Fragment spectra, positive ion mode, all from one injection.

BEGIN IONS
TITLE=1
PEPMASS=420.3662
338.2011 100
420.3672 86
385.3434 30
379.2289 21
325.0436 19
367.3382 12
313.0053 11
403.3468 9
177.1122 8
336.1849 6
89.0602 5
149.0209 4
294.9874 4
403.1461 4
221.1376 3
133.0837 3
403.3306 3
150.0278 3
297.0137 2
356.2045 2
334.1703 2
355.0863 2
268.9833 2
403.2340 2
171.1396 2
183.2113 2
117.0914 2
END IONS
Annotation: Tentative composition C23H50NO5+. A better scan would help confirm this. Much of the strong signal is not assigned to this ion. Eluted at 199 s.

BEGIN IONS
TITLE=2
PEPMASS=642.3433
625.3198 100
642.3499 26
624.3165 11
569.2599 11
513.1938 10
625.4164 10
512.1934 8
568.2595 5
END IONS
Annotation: Precursor loses NH3 to 625.3198. Tentative formulas, best first: C32H52NO12+, score 0.18. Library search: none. Eluted at 289 s.

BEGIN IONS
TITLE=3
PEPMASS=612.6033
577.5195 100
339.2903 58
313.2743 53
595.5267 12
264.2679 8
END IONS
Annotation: Tentative composition C42H78NO+. This ion alone may not settle the call. Much of the strong signal is not assigned to this ion. Eluted at 477 s.

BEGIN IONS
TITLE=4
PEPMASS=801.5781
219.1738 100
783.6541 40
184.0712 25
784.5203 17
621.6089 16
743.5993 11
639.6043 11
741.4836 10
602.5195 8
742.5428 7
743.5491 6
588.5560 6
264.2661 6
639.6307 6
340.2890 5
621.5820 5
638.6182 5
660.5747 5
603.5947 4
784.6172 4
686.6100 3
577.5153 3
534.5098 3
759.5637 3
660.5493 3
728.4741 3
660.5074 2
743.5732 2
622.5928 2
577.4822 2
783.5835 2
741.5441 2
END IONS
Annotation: Tentative composition C48H82O7P+. This ion alone may not settle the call. Eluted at 391 s.
Peak assignments: m/z 219.1738 C15H23O+; m/z 621.5820 C40H77O4+ loss of C8H5O3P; m/z 639.6043 C44H79O2+ loss of C4H3O5P

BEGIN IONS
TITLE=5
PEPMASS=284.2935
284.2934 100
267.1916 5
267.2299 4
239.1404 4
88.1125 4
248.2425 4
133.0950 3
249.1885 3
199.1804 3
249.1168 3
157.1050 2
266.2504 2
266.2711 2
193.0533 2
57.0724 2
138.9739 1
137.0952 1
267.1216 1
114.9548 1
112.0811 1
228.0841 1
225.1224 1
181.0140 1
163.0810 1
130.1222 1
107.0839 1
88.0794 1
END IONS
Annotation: Tentative composition C18H38NO+. Eluted at 187 s.

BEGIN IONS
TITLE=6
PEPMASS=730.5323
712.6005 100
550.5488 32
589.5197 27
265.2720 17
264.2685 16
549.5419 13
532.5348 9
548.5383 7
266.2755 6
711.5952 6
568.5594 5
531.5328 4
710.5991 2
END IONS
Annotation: Composition C40H77NO8P+; not identified further. Eluted at 407 s.

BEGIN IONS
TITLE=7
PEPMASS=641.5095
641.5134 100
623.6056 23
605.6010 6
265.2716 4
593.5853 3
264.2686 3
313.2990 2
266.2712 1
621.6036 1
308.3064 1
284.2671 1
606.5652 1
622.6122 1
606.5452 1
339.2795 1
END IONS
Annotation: Likely inorganic or metal-containing ion. Eluted at 466 s.

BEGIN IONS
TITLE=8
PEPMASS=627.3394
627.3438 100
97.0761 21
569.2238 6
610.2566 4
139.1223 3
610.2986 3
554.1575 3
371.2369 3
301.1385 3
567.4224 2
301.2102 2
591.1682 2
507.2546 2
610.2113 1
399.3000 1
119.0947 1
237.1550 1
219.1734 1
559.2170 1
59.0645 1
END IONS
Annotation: By mass alone: 139.1223 C8H15N2+, 97.0761 C5H9N2+. Formula: undetermined. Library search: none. Eluted at 135 s.

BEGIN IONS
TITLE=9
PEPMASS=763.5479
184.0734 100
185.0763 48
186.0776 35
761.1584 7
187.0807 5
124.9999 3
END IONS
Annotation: Tentative composition C44H77NO7P+. What was isolated is the M+1 isotope of that ion. Eluted at 414 s.

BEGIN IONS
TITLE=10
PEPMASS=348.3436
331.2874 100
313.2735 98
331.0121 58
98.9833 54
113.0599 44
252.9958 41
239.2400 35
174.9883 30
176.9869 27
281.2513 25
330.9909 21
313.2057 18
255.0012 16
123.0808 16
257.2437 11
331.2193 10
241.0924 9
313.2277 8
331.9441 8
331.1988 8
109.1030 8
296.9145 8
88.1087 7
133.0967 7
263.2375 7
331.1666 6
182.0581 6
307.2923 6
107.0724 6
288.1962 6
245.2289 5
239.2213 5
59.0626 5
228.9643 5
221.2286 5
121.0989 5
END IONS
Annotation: By mass alone: 133.0967 C5H13N2O2+, 123.0808 C8H11O+, 113.0599 C6H9O2+. Formula: undetermined. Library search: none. Eluted at 172 s.

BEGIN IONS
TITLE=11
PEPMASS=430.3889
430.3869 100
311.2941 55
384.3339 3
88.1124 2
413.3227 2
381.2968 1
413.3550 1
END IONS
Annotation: Tentative composition C25H52NO4+. A better scan would help confirm this. Eluted at 184 s.
Peak assignments: m/z 311.2941 C20H39O2+ loss of C5H13NO2; m/z 430.3869 C25H52NO4+ precursor

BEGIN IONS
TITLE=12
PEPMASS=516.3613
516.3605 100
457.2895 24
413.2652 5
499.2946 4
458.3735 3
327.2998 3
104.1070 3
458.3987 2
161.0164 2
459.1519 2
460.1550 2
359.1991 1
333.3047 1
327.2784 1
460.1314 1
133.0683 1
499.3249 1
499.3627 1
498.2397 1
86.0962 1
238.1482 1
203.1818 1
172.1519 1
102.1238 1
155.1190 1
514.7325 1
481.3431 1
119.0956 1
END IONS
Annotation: Precursor loses C3H9N to 457.2895. By mass alone: 104.1070 C5H14NO+. Formula: undetermined. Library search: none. Eluted at 119 s.

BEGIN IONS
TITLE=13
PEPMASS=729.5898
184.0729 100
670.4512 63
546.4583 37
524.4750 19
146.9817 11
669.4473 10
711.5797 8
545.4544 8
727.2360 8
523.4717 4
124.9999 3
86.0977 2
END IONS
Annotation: Lipid SM 36:2;O2 (C41H81N2O6P, [M+H]+); chains and positions are not fixed. Eluted at 365 s.

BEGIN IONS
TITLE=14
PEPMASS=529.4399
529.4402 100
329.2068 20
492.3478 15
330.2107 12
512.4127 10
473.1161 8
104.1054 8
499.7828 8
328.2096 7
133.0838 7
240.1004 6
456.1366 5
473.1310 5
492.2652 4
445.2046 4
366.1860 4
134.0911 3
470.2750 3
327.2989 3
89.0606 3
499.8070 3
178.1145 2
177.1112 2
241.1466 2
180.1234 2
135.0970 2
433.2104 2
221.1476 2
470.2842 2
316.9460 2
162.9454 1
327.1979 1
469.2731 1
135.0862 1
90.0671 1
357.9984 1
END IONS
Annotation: Precursor loses NH3 to 512.4127. By mass alone: 89.0606 C4H9O2+. Formula: undetermined. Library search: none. Eluted at 122 s.

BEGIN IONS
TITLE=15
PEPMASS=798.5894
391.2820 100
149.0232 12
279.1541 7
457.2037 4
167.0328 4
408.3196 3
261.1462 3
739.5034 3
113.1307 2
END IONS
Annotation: Tentative composition C48H80NO8+. This ion alone may not settle the call. Eluted at 320 s.
Peak assignments: m/z 149.0232 C8H5O3+; m/z 391.2820 C24H39O4+

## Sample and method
Organism: Mus musculus
Sample metadata: strain: C57BL/6; treatment: high-fat diet, diet reversed to control; time: 24 weeks of age; material: sciatic nerve
Data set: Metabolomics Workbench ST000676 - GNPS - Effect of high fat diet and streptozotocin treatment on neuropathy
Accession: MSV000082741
